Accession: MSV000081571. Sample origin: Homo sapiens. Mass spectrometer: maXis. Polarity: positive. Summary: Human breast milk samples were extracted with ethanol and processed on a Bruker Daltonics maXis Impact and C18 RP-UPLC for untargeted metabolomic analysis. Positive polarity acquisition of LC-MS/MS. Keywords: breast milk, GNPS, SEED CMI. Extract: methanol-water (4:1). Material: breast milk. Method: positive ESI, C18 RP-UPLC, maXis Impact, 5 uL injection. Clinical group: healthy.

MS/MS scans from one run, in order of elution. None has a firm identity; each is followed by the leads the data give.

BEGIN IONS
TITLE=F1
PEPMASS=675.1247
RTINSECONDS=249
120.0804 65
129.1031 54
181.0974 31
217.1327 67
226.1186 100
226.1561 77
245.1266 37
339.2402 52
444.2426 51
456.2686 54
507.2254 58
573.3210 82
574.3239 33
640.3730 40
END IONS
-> By mass alone: 120.0804 C8H10N+. No formula scored well. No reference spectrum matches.

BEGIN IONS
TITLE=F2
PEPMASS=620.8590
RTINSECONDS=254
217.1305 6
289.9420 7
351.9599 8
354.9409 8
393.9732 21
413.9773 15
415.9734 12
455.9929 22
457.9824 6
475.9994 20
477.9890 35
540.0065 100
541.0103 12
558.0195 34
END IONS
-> Likely inorganic or metal-containing ion. Estimated probability 0.80.

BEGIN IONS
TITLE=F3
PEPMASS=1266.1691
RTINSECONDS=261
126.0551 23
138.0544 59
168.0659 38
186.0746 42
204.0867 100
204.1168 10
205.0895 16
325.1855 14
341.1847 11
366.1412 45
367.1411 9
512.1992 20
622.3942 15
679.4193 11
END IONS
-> By mass alone: 168.0659 C8H10NO3+, 126.0551 C6H8NO2+. No formula scored well. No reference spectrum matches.

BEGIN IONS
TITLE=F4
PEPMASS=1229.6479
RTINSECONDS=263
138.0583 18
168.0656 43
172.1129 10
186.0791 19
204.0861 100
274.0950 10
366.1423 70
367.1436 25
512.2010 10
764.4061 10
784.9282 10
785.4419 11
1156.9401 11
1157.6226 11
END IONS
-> By mass alone: 172.1129 C12H14N+, 168.0656 C8H10NO3+. No formula scored well. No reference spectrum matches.

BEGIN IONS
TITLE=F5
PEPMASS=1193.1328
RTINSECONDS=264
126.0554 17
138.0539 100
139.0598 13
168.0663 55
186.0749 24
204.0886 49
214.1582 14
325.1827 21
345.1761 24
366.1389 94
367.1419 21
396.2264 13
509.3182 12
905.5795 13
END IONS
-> By mass alone: 168.0663 C8H10NO3+, 126.0554 C6H8NO2+. No formula scored well. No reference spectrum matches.

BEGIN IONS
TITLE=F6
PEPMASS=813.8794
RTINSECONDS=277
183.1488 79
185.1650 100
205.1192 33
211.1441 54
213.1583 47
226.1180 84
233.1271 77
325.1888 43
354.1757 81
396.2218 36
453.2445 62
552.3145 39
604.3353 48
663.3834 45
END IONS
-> No formula scored well. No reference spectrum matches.

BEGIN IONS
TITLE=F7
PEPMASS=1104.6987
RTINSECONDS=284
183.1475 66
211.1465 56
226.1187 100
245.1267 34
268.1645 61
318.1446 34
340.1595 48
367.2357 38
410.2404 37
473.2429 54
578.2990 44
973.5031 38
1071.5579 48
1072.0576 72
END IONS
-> No formula scored well. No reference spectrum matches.

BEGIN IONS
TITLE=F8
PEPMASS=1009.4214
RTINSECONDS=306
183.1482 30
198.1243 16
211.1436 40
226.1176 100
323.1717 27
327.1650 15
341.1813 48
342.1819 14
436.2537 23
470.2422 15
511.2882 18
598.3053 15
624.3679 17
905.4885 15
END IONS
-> No formula scored well. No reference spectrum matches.

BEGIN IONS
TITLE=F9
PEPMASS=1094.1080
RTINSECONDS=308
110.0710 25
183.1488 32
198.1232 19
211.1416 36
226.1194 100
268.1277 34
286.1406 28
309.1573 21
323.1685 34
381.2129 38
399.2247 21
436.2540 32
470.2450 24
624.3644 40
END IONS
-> By mass alone: 110.0710 C5H8N3+. No formula scored well. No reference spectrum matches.

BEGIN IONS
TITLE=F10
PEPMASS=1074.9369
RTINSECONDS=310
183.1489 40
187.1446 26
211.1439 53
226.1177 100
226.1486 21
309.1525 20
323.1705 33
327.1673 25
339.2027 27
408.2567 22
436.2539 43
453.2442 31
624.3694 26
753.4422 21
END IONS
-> No formula scored well. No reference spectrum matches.

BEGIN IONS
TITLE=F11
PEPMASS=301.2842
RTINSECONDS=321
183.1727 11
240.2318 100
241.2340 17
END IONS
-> Tentatively lauramidopropyl dimethylamine oxide, CCCCCCCCCCCC(=O)NCCC[N+](C)(C)[O-] or a related isomer (C17H36N2O2, [M+H]+). This scan alone may not settle the call. Estimated probability 0.53.
Assigned peaks: 240.2318 C15H30NO+ (loss of C2H7NO)
Candidates for C17H36N2O2 [M+H]+, with the chance of each: 0.53 lauramidopropyl dimethylamine oxide, CCCCCCCCCCCC(=O)NCCC[N+](C)(C)[O-] | 0.47 not listed

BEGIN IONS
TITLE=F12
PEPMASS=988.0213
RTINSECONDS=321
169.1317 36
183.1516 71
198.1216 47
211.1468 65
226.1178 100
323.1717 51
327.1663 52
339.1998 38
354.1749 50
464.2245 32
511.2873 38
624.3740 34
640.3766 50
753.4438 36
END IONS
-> No formula scored well. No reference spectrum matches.

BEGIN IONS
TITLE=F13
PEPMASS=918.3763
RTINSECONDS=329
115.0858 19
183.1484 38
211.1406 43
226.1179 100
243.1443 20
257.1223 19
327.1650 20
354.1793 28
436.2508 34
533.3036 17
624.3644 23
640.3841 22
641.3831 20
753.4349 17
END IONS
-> By mass alone: 115.0858 C5H11N2O+. No formula scored well. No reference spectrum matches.

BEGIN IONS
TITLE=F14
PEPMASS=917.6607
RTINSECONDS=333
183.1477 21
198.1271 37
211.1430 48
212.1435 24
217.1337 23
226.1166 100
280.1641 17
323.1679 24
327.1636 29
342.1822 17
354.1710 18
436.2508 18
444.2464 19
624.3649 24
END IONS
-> No formula scored well. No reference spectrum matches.

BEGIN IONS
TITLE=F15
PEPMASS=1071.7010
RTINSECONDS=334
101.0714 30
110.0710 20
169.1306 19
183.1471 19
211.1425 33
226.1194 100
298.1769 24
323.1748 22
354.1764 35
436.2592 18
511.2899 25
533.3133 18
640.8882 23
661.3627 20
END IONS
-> By mass alone: 110.0710 C5H8N3+, 101.0714 C4H9N2O+. No formula scored well. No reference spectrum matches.
